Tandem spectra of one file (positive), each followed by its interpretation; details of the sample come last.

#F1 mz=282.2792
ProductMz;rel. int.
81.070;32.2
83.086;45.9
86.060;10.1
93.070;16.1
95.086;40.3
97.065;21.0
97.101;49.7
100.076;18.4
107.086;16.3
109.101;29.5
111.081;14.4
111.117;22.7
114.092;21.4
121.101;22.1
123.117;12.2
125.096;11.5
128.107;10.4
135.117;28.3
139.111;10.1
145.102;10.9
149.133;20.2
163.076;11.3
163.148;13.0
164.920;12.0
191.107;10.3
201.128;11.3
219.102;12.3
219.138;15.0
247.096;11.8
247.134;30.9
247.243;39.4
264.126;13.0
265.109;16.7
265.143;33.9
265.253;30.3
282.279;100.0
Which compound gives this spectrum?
Neutral losses: NH3 to 265.253, H2O + NH3 to 247.243. Tentatively the lipid FA 18:1 amide (C18H35NO, [M+H]+). Estimated probability 0.62. Elutes at 13.8 min.

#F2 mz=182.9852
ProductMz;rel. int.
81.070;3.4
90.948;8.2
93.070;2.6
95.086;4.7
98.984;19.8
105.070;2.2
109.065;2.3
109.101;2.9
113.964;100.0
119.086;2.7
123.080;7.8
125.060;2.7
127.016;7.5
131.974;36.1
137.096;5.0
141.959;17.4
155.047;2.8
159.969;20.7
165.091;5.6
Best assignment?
Reads as iron adduct ion (FeC5H7N2O2+). This scan alone may not settle the call. Estimated probability 0.92. Elutes at 13.6 min.

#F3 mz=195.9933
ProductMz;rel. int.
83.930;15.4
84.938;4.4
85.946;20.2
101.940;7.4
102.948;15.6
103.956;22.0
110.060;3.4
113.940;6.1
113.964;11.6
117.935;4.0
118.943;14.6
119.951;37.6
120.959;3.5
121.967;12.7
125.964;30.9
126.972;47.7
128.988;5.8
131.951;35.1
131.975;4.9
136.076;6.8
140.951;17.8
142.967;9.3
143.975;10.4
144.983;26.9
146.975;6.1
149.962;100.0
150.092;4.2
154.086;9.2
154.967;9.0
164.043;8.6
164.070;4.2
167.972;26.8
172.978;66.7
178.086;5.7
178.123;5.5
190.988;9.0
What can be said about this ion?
Reads as inorganic or metal-containing ion. Estimated probability 0.80. Elutes at 13.4 min.

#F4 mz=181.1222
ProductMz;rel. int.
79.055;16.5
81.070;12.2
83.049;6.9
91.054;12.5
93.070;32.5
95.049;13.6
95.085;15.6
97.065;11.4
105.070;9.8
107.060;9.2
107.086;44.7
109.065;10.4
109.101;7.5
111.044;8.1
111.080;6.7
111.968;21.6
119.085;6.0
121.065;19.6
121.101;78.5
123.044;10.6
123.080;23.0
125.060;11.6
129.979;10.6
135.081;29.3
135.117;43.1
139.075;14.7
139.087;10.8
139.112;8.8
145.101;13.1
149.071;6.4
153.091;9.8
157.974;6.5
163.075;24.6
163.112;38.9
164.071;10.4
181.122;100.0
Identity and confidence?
Neutral losses: H2O to 163.112, CH2O2 to 135.117, C2H6O to 135.081, C2H4O2 to 121.101. [M+H]+ of C11H16O2, probably Dihydroactinidiolide, CC1(C)CCCC2(C)OC(=O)C=C12. Estimated probability 0.77. Elutes at 13.8 min.
Structure candidates for C11H16O2 [M+H]+, most likely first: Dihydroactinidiolide, CC1(C)CCCC2(C)OC(=O)C=C12 (0.77); other (0.23)

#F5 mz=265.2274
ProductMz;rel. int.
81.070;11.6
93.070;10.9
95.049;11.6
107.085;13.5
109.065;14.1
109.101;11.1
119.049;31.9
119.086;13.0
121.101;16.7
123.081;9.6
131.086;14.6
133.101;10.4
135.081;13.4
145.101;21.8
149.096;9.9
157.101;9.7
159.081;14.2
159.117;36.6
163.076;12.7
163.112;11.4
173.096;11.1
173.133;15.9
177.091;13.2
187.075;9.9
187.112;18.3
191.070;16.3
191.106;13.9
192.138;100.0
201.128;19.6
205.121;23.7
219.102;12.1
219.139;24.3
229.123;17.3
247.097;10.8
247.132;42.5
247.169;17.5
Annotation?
Ion formula probably C16H29N2O+. This spectrum alone may not be enough to confirm it. Estimated probability 0.73. Elutes at 13.9 min.

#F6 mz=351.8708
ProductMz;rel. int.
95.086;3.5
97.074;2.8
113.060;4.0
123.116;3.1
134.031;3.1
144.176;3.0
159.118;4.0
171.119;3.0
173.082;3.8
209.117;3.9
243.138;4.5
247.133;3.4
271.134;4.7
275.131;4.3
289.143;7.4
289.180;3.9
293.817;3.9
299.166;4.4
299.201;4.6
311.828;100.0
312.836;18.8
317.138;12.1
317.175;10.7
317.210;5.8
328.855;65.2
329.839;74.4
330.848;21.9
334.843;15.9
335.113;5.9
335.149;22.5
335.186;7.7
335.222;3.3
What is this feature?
Reads as inorganic or metal-containing ion. Estimated probability 0.80. Elutes at 13.3 min.

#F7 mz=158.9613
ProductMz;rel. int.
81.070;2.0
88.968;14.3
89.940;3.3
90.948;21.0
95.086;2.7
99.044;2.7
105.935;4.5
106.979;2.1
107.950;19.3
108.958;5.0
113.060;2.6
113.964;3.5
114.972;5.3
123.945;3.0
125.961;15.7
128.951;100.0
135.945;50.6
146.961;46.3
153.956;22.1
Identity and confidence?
Reads as inorganic or metal-containing ion. Estimated probability 0.80. Elutes at 14.0 min.

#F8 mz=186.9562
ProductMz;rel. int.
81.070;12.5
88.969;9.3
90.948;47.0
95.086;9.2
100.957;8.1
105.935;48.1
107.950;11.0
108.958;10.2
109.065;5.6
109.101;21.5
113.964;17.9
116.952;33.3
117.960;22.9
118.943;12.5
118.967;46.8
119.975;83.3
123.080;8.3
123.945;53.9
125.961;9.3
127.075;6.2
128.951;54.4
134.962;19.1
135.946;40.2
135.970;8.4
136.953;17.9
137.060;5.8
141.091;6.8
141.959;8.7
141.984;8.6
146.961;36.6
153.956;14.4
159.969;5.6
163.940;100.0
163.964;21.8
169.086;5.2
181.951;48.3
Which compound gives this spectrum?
Reads as inorganic or metal-containing ion. Estimated probability 0.80. Elutes at 13.5 min.

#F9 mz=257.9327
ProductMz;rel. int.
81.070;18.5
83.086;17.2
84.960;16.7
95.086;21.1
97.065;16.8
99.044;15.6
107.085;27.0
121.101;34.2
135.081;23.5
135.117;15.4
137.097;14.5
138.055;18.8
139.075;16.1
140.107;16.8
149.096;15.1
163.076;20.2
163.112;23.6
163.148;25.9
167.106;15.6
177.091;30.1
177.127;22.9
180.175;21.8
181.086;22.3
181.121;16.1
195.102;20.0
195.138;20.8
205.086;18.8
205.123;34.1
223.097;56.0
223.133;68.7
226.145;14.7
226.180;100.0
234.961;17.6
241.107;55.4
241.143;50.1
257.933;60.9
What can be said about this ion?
No confident formula. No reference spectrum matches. Elutes at 13.6 min.

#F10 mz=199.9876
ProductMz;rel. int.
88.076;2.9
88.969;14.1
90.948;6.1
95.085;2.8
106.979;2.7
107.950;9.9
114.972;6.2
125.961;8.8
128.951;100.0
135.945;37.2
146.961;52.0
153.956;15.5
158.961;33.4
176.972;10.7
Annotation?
Reads as inorganic or metal-containing ion. Estimated probability 0.80. Elutes at 13.5 min.

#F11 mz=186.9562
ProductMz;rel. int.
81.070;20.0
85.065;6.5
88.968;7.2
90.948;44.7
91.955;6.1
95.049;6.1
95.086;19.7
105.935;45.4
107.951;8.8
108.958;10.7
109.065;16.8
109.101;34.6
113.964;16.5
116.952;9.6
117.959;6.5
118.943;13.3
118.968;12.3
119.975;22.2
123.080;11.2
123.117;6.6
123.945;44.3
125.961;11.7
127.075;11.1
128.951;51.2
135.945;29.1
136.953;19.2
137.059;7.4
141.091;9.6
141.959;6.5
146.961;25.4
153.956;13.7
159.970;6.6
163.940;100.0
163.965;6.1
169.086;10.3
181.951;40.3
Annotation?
Reads as inorganic or metal-containing ion. Estimated probability 0.80. Elutes at 13.8 min.

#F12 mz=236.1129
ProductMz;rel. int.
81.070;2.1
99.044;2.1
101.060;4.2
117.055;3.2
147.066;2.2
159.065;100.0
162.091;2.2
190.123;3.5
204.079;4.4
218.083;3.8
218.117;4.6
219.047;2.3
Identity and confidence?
[M+NH4]+ of C9H14O6, probably triacetin, CC(=O)OCC(COC(C)=O)OC(C)=O. Estimated probability 0.78. Elutes at 13.8 min.
Structure candidates for C9H14O6 [M+NH4]+, most likely first: triacetin, CC(=O)OCC(COC(C)=O)OC(C)=O (0.78); 1,1-diacetyloxypropan-2-yl acetate, CC(=O)OC(C)C(OC(C)=O)OC(C)=O (0.04); other (0.18)

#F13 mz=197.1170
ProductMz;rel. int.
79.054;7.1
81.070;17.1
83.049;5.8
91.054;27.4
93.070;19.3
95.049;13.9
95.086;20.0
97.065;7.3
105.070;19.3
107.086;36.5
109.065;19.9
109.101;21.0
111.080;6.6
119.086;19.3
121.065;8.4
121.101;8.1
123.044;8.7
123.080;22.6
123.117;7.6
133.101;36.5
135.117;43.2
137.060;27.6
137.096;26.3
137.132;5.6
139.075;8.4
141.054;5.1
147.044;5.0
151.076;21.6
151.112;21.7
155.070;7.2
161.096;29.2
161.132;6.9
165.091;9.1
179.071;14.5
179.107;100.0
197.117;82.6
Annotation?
Neutral losses: H2O to 179.107, 2 H2O to 161.096, C2H4O2 to 137.096, CH2O2 + H2O to 133.101. Tentatively Loliolide, CC1(C)CC(O)CC2(C)OC(=O)C=C12 (C11H16O3, [M+H]+). Class: Benzofurans. Estimated probability 0.53. Elutes at 13.9 min.
Structure candidates for C11H16O3 [M+H]+, most likely first: Loliolide, CC1(C)CC(O)CC2(C)OC(=O)C=C12 (0.53); other (0.47)

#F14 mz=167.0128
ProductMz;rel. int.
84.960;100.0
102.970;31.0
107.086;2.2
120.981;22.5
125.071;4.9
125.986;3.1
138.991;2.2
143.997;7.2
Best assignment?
Reads as inorganic or metal-containing ion. Estimated probability 0.80. Elutes at 13.5 min.

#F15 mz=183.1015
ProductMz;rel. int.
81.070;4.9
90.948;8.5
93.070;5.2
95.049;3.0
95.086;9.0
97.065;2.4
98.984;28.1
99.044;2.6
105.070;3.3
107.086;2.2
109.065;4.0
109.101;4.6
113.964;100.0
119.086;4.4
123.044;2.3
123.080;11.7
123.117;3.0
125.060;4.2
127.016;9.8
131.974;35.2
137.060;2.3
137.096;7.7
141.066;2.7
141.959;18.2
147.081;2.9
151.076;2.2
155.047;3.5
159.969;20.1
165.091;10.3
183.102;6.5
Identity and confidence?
Neutral losses: H2O to 165.091, C2H4O2 to 123.080. Ion C10H15O3+, likely [M+H]+ of C10H14O3; structure open. Some main peaks are unassigned, so the spectrum may be mixed. Elutes at 13.7 min.

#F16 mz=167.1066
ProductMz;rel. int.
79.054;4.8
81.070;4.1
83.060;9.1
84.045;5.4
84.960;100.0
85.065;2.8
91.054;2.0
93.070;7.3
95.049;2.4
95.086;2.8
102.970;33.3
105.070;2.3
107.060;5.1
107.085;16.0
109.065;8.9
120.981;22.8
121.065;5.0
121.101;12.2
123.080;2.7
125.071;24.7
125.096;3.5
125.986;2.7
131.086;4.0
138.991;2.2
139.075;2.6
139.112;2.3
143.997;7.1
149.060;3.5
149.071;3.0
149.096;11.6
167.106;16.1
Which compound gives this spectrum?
Neutral losses: H2O to 149.096, CH2O2 to 121.101, C2H4O2 to 107.085. Ion C10H15O2+, likely [M+H]+ of C10H14O2; structure open. Some main peaks are unassigned, so the spectrum may be mixed. Elutes at 13.9 min.

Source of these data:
Source given for the study: environmental samples
Acquired on: Q Exactive
Study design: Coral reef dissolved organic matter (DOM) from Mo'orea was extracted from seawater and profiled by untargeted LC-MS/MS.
Setting: coral reef, Mo'orea
Method: Q Exactive LC-MS/MS, PPL extract
Material: seawater DOM (PPL extract)
Dataset: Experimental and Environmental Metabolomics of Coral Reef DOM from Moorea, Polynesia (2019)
